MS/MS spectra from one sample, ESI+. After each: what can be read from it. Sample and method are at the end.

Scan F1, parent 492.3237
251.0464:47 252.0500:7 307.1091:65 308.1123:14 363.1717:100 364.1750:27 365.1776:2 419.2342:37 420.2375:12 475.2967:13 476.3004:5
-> Tentatively bis(2,4-ditert-butylphenyl) hydrogen phosphate, CC(C)(C)c1ccc(OP(=O)(O)Oc2ccc(C(C)(C)C)cc2C(C)(C)C)c(C(C)(C)C)c1 (C28H43O4P, [M+NH4]+). Class: Organic phosphoric acids and derivatives. Confidence 0.64. Eluted at 6.3 min.
Peaks: 307.1091 C16H20O4P+; 363.1717 C20H28O4P+; 419.2342 C24H36O4P+ loss of C4H11N; 475.2967 C28H44O4P+ loss of NH3
Ranked candidates for C28H43O4P [M+NH4]+: bis(2,4-ditert-butylphenyl) hydrogen phosphate, CC(C)(C)c1ccc(OP(=O)(O)Oc2ccc(C(C)(C)C)cc2C(C)(C)C)c(C(C)(C)C)c1: 64%; bis(2,6-ditert-butylphenyl) hydrogen phosphate, CC(C)(C)c1cccc(C(C)(C)C)c1OP(=O)(O)Oc1c(C(C)(C)C)cccc1C(C)(C)C: 4%; bis(3,5-ditert-butylphenyl) hydrogen phosphate, CC(C)(C)c1cc(OP(=O)(O)Oc2cc(C(C)(C)C)cc(C(C)(C)C)c2)cc(C(C)(C)C)c1: 3%; not listed: 29%

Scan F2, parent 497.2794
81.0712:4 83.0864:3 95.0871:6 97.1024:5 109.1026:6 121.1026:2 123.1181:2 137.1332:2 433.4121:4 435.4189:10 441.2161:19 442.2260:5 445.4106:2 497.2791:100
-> Tentatively bis(2,4-ditert-butylphenyl) hydrogen phosphate, CC(C)(C)c1ccc(OP(=O)(O)Oc2ccc(C(C)(C)C)cc2C(C)(C)C)c(C(C)(C)C)c1 (C28H43O4P, [M+Na]+). Class: Organic phosphoric acids and derivatives. This ion alone may not settle the call. Confidence 0.59. Eluted at 6.3 min.
Peaks: 83.0864 C6H11+; 97.1024 C7H13+; 121.1026 C9H13+; 123.1181 C9H15+; 137.1332 C10H17+; 441.2161 C24H35NaO4P+ loss of C4H8; 442.2260 C24H36NaO4P+•; 497.2791 C28H43NaO4P+ precursor

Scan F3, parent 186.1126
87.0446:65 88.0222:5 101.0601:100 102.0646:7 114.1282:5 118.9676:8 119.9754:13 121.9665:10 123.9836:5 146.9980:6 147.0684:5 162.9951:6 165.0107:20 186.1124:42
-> The ion is C9H16NO3+. This scan alone may not settle the call. Confidence 0.97. Eluted at 6.3 min.
Peaks: 87.0446 C4H7O2+ loss of C5H9NO; 101.0601 C5H9O2+ loss of C4H7NO; 114.1282 C7H16N+ loss of C2O3; 186.1124 C9H16NO3+ precursor

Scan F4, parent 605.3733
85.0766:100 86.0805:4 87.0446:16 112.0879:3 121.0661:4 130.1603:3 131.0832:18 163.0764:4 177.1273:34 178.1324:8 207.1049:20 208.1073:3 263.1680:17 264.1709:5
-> By mass alone: 87.0446 C4H7O2+, 85.0766 C4H9N2+. No formula scored well. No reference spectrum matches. Eluted at 6.3 min.

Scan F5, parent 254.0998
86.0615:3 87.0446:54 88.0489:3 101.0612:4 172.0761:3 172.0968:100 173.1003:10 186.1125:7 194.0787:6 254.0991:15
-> Tentatively 2-[acetyl(2-acetyloxyethyl)amino]ethyl acetate, CC(=O)OCCN(CCOC(C)=O)C(C)=O (C10H17NO5, [M+Na]+). Class: Carboxylic acids and derivatives. Confidence 0.65. Eluted at 6.3 min.
Peaks: 87.0446 C4H7O2+; 172.0968 C8H14NO3+ loss of C2H3NaO2; 186.1125 C9H16NO3+ loss of CHNaO2; 194.0787 C8H13NNaO3+ loss of C2H4O2; 254.0991 C10H17NNaO5+ precursor
Ranked candidates for C10H17NO5 [M+Na]+: 2-[acetyl(2-acetyloxyethyl)amino]ethyl acetate, CC(=O)OCCN(CCOC(C)=O)C(C)=O: 65%; not listed: 35%

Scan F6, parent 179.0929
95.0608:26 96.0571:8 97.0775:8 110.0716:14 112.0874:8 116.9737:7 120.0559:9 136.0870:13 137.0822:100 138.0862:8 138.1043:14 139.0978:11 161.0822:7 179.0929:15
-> C8H11N4O+; most likely C8H10N4O as [M+H]+. No structure assigned. Confidence 0.84. Eluted at 6.3 min.
Peaks: 95.0608 C5H7N2+ loss of C3H4N2O; 110.0716 C5H8N3+ loss of C3H3NO; 112.0874 C5H10N3+ loss of C3HNO; 120.0559 C6H6N3+ loss of C2H5NO; 136.0870 C7H10N3+ loss of HNCO; 137.0822 C6H9N4+ loss of C2H2O; 161.0822 C8H9N4+ loss of H2O; 179.0929 C8H11N4O+ precursor

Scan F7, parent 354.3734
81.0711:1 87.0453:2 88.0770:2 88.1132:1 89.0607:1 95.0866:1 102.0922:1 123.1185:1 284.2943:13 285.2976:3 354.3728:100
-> Tentative composition C23H48NO+. This scan alone may not settle the call. Eluted at 6.4 min.

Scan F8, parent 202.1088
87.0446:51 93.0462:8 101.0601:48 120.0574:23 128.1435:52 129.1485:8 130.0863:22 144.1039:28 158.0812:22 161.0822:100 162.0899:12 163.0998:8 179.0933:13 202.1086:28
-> The ion is C10H12N5+. This scan alone may not settle the call. Much of the strong signal is not assigned to this ion. Eluted at 6.4 min.

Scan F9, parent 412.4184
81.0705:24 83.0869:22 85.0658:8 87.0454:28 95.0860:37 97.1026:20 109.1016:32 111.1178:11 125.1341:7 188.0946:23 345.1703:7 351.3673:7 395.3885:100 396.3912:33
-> By mass alone: 111.1178 C8H15+, 109.1016 C8H13+, 95.0860 C7H11+, 85.0658 C5H9O+, 81.0705 C6H9+. No formula scored well. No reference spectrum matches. Eluted at 6.4 min.

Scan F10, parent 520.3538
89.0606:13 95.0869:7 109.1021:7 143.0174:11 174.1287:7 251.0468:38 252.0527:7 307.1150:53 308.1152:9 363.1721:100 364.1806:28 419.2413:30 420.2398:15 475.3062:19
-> Tentatively bis(2,4-ditert-butylphenyl) ethyl phosphate, CCOP(=O)(Oc1ccc(C(C)(C)C)cc1C(C)(C)C)Oc1ccc(C(C)(C)C)cc1C(C)(C)C (C30H47O4P, [M+NH4]+). Confidence 0.64. Eluted at 6.4 min.
Peaks: 109.1021 C8H13+; 174.1287 C12H16N+; 251.0468 C12H12O4P+; 363.1721 C20H28O4P+; 364.1806 C20H29O4P+•
Ranked candidates for C30H47O4P [M+NH4]+: bis(2,4-ditert-butylphenyl) ethyl phosphate, CCOP(=O)(Oc1ccc(C(C)(C)C)cc1C(C)(C)C)Oc1ccc(C(C)(C)C)cc1C(C)(C)C: 64%; not listed: 36%

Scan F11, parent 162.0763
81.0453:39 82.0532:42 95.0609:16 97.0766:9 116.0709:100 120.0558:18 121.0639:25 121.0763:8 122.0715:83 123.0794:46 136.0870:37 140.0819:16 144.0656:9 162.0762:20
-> C6H12NO4+; most likely C6H11NO4 as [M+H]+. No structure assigned. Much of the strong signal is not assigned to this ion. Eluted at 6.4 min.

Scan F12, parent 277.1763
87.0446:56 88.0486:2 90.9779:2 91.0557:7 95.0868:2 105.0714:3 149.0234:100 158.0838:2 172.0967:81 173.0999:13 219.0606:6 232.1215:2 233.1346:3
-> Tentative composition C12H25N2O5+. This scan alone may not settle the call. Confidence 0.82. Eluted at 6.4 min.
Peaks: 87.0446 C4H7O2+; 149.0234 C8H5O3+; 172.0967 C8H14NO3+

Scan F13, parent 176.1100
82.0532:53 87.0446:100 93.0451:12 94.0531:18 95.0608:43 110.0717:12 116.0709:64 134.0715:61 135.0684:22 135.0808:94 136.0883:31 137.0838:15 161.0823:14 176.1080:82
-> Tentative composition C11H14NO+. Eluted at 6.5 min.

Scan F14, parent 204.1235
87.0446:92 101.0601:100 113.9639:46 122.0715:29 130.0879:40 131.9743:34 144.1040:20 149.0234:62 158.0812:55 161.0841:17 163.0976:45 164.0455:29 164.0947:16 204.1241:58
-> Tentative composition C9H18NO4+. Eluted at 6.5 min.

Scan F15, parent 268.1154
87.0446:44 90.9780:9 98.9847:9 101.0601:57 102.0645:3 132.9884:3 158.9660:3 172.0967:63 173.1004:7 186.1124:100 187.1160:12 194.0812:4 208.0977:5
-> C11H19NNaO5+; most likely C11H19NO5 as [M+Na]+. No structure assigned. Class: Carboxylic acids and derivatives. This ion alone may not settle the call. Confidence 0.85. Eluted at 6.5 min.
Peaks: 87.0446 C4H7O2+; 101.0601 C5H9O2+; 172.0967 C8H14NO3+ loss of C3H5NaO2; 186.1124 C9H16NO3+ loss of C2H3NaO2; 208.0977 C11H14NO3+ loss of H5NaO2

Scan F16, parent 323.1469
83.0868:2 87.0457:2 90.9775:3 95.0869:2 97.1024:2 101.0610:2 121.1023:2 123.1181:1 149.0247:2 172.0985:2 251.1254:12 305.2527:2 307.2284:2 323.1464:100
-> Tentative composition C15H24NaO6+. This scan alone may not settle the call. Confidence 0.77. Eluted at 6.5 min.
Peaks: 83.0868 C6H11+; 97.1024 C7H13+; 101.0610 C5H9O2+; 121.1023 C9H13+; 123.1181 C9H15+; 149.0247 C8H5O3+; 251.1254 C12H20NaO4+ loss of C3H4O2; 323.1464 C15H24NaO6+ precursor

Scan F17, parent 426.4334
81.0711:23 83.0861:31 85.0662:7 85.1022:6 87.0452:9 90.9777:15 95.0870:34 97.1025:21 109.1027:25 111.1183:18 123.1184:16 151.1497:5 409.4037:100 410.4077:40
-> By mass alone: 87.0452 C4H7O2+, 85.1022 C6H13+, 83.0861 C6H11+. No formula scored well. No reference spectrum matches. Eluted at 6.5 min.

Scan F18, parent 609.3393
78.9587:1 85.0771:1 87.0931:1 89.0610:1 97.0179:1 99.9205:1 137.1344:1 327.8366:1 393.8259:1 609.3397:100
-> Tentative composition C34H50NaO8+. This scan alone may not settle the call. Eluted at 6.5 min.

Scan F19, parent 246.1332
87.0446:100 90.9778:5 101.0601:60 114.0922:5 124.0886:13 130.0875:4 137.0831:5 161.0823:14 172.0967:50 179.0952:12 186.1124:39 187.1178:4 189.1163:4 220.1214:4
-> C11H20NO5+; most likely C11H19NO5 as [M+H]+. No structure assigned. Class: Carboxylic acids and derivatives. Confidence 0.90. Eluted at 6.5 min.
Peaks: 87.0446 C4H7O2+; 101.0601 C5H9O2+; 114.0922 C6H12NO+; 161.0823 C7H13O4+ loss of C4H7NO; 172.0967 C8H14NO3+ loss of C3H6O2; 179.0952 C10H13NO2+•; 186.1124 C9H16NO3+ loss of C2H4O2
Ranked candidates for C11H19NO5 [M+H]+: CCC(=O)OCCN(CCOC(C)=O)C(C)=O (in silico): 14%; CCC(=O)N(CCOC(C)=O)CCOC(C)=O (in silico): 5%; not listed: 81%

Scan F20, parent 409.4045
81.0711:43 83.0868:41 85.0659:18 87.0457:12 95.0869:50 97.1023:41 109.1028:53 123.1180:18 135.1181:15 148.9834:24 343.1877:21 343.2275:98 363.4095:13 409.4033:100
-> By mass alone: 135.1181 C10H15+, 123.1180 C9H15+, 97.1023 C7H13+, 85.0659 C5H9O+. No formula scored well. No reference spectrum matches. Eluted at 6.6 min.

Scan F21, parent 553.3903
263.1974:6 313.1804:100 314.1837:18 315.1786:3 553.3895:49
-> C30H58NaO5S+; most likely C30H58O5S as [M+Na]+. No structure assigned. Confidence 0.71. Eluted at 6.6 min.
Peaks: 313.1804 C15H30NaO3S+; 553.3895 C30H58NaO5S+ precursor
Ranked candidates for C30H58O5S [M+Na]+: Didodecyl 3,3'-sulphinylbispropionate, CCCCCCCCCCCCOC(=O)CC[S+]([O-])CCC(=O)OCCCCCCCCCCCC: 37%; not listed: 63%

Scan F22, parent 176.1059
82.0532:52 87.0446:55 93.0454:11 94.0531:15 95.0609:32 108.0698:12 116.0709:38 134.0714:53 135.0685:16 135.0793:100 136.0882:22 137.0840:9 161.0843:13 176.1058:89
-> By mass alone: 134.0714 C7H8N3+. No formula scored well. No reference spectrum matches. Eluted at 6.7 min.

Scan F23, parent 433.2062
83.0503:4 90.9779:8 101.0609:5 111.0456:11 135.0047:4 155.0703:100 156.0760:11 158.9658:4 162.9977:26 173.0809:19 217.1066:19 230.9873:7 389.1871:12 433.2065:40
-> Tentative composition C20H33O10+. This ion alone may not settle the call. Confidence 0.62. Eluted at 6.7 min.
Peaks: 101.0609 C5H9O2+; 155.0703 C8H11O3+; 173.0809 C8H13O4+; 433.2065 C20H33O10+ precursor

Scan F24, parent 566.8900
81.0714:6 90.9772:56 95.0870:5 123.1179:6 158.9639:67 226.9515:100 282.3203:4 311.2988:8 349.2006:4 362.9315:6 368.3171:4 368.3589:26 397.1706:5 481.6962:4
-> Likely inorganic or metal-containing ion. Confidence 0.80. Eluted at 6.8 min.

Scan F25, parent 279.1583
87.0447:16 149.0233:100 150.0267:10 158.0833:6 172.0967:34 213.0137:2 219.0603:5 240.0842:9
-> C16H23O4+; most likely C16H22O4 as [M+H]+. No structure assigned. Class: Benzene and substituted derivatives. Confidence 0.76. Eluted at 6.8 min.
Peaks: 87.0447 C4H7O2+; 149.0233 C8H5O3+
Ranked candidates for C16H22O4 [M+H]+: Dibutyl phthalate, CCCCOC(=O)c1ccccc1C(=O)OCCCC: 26%; Diisobutyl phthalate, CC(C)COC(=O)c1ccccc1C(=O)OCC(C)C: 3%; not listed: 71%

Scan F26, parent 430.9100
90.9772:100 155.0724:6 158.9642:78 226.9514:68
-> Likely inorganic or metal-containing ion. Confidence 0.80. Eluted at 6.9 min.

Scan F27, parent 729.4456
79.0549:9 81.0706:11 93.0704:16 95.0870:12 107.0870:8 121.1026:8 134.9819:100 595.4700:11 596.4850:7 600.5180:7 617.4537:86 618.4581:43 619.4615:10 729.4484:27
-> Tentatively CCC=CCC=CCC=CCCCCCCCC(=O)OCC(COP(=O)(O)OC)OC(=O)CCCCCCCC=CCC=CCC=CCC or a related isomer (C40H67O8P, [M+Na]+). Confidence 0.50. Eluted at 6.9 min.
Peaks: 79.0549 C6H7+; 81.0706 C6H9+; 93.0704 C7H9+; 121.1026 C9H13+; 134.9819 CH5NaO4P+; 595.4700 C37H64NaO4+; 729.4484 C40H67NaO8P+ precursor
Ranked candidates for C40H67O8P [M+Na]+: CCC=CCC=CCC=CCCCCCCCC(=O)OCC(COP(=O)(O)OC)OC(=O)CCCCCCCC=CCC=CCC=CCC: 50%; CCC=CCC=CCC=CCC=CCCCCCCC(=O)OC(COC(=O)CCCCCCCC=CCC=CCCC)COP(=O)(O)OC: 7%; not listed: 43%

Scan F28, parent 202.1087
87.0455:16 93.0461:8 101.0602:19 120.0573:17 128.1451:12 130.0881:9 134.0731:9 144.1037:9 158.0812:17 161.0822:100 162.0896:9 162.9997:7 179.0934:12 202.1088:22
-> The ion is C10H12N5+. This scan alone may not settle the call. Confidence 0.96. Eluted at 6.9 min.
Peaks: 161.0822 C8H9N4+ loss of C2H3N; 202.1088 C10H12N5+ precursor

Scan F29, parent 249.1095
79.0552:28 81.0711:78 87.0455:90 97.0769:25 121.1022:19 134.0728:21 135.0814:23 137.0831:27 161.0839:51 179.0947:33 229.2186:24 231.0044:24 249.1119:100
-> By mass alone: 135.0814 C9H11O+, 121.1022 C9H13+, 97.0769 C5H9N2+, 79.0552 C6H7+. No formula scored well. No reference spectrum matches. Eluted at 6.9 min.

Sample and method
Sample origin: Zea mays
Mass spectrometer: Q-Exactive
Sample: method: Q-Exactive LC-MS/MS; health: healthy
Project: 3D-Maize I
